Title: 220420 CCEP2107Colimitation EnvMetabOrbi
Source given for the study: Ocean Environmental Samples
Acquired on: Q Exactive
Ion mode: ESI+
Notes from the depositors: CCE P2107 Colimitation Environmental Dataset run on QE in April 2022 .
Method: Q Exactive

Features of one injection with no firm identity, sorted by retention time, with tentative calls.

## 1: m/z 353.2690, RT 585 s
# MAJOR (>30%)
81.070 [C6H9+], 85.101 [C6H13+], 93.070 [C7H9+], 95.086 [C7H11+], 105.070 [C8H9+], 107.086 [C8H11+], 109.101 [C8H13+], 119.086 [C9H11+], 121.101, 133.101, 145.101, 159.117 [C12H15+], 161.133 [C12H17+], 173.133 [C13H17+], 175.148 [C13H19+], 187.148 [C14H19+], 258.158, 286.153, 287.237 [C20H31O+], 299.237 [C21H31O+], 304.164, 317.247 [C21H33O2+]
Annotation: Likely formula C21H36O4 ([M+H]+, ion C21H37O4+).

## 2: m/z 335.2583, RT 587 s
# MAJOR (>30%)
81.070 [C6H9+], 93.070 [C7H9+], 95.086 [C7H11+], 105.070 [C8H9+], 107.086 [C8H11+], 109.065 [C7H9O+], 109.101 [C8H13+], 119.086 [C9H11+], 121.101, 123.081 [C8H11O+], 131.086 [C10H11+], 133.101, 145.101, 147.117 [C11H15+], 149.096 [C10H13O+], 157.101 [C12H13+], 159.117 [C12H15+], 173.133 [C13H17+], 187.148 [C14H19+], 257.191 [C18H25O+], 299.201, 317.211
Annotation: Composition C21H35O3+; not identified further.

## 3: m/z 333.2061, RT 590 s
# MINOR (<5%)
81.070, 93.070, 95.086, 107.086, 109.065, 109.101, 119.086, 121.101, 125.096, 133.101, 145.102, 159.117, 171.117, 297.185, 301.179
# MODERATE (5-30%)
105.034 [C7H5O+], 106.037, 287.201 [C19H27O2+], 315.196 [C20H27O3+], 333.209 [precursor]
# MAJOR (>30%)
149.060 [C9H9O2+], 150.063
Annotation: Likely formula C20H28O4 ([M+H]+, ion C20H29O4+).

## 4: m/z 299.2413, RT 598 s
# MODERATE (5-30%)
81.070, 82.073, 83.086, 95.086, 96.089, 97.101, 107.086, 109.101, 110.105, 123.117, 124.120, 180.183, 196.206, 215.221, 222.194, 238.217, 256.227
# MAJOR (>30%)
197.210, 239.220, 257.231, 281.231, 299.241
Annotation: Composition C17H32NO3+; not identified further. What was isolated is the M+1 isotope of that ion.

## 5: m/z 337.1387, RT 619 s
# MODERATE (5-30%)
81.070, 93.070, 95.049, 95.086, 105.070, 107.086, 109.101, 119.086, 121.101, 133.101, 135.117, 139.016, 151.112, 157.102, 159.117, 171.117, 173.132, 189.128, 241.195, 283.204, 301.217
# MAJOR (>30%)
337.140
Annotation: Small ions: 173.132 C13H17+, 171.117 C13H15+, 159.117 C12H15+, 157.102 C12H13+, 151.112 C10H15O+, 135.117 C10H15+, 119.086 C9H11+, 109.101 C8H13+, 107.086 C8H11+, 105.070 C8H9+, 95.086 C7H11+, 95.049 C6H7O+, 93.070 C7H9+, 81.070 C6H9+.

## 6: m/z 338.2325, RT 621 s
# MODERATE (5-30%)
95.086 [C7H11+], 105.070 [C8H9+], 121.101, 127.112 [C8H15O+], 133.101, 135.117 [C10H15+], 137.096 [C9H13O+], 151.112 [C10H15O+], 157.101 [C12H13+], 173.133 [C13H17+], 219.138 [C14H19O2+], 242.199, 284.210, 285.185 [C19H25O2+], 285.221, 321.243
# MAJOR (>30%)
81.070 [C6H9+], 107.086 [C8H11+], 109.101 [C8H13+], 119.086 [C9H11+], 293.176 [C17H25O4+], 303.233
Annotation: Likely formula C19H28O4 ([M+NH4]+, ion C19H32NO4+).

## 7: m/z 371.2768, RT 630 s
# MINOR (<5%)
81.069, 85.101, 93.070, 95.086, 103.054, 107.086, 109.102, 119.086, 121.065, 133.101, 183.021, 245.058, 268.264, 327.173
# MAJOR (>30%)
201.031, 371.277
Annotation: Best ion formula, uncertain: C19H40NaO5+. Another ion of the same compound would help confirm this.

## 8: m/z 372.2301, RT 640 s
# MINOR (<5%)
85.102 [C6H13+], 121.065, 121.101, 228.131, 229.134, 301.157
# MAJOR (>30%)
175.016 [C6H8O4P+], 229.063 [C10H14O4P+], 355.204 [C19H32O4P+]
Annotation: Best ion formula, uncertain: C19H35NO4P+. Another ion of the same compound would help confirm this.

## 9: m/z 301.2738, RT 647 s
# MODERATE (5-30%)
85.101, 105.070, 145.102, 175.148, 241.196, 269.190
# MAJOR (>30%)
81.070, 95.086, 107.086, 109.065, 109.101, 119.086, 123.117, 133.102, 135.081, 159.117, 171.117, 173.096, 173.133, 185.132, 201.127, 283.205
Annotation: Best ion formula, uncertain: C18H37O3+.

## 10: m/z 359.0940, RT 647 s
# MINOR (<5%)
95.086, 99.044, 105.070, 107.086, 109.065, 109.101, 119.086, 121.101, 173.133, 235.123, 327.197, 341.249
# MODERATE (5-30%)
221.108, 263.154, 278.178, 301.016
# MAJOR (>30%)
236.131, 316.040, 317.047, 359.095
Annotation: Candidate ion formulas, none certain: C11H23N2O7S2+ 0.16; C22H16ClN2O+ 0.10. Losses from the precursor: C3H6 to 317.047.

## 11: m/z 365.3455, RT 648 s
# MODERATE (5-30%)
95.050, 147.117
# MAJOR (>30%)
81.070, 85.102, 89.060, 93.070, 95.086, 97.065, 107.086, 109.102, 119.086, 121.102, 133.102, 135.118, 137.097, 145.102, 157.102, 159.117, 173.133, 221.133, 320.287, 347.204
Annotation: Best ion formula, uncertain: C20H46NO4+. What was isolated is the M+1 isotope of that ion.

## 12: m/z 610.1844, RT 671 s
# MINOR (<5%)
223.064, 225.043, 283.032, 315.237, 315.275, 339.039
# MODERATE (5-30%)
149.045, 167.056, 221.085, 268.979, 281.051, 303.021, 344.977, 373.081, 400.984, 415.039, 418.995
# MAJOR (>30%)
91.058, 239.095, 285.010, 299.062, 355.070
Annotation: Likely siloxane background ion.
